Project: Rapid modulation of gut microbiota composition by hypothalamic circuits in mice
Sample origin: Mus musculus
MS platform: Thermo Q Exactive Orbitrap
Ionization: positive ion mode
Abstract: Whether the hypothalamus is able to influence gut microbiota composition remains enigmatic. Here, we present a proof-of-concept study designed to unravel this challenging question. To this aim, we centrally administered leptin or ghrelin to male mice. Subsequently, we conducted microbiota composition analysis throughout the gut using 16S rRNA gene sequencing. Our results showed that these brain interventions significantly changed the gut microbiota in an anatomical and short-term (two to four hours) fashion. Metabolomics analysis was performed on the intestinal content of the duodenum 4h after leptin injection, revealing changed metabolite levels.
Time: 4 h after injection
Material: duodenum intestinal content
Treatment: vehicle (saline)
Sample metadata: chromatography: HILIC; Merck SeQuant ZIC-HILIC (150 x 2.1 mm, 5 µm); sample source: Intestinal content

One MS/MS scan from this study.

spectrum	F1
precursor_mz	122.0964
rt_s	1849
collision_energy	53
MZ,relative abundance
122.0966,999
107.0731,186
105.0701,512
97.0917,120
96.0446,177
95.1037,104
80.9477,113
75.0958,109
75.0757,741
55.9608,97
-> Likely formula C8H11N ([M+H]+, ion C8H12N+). The spectrum may be mixed.
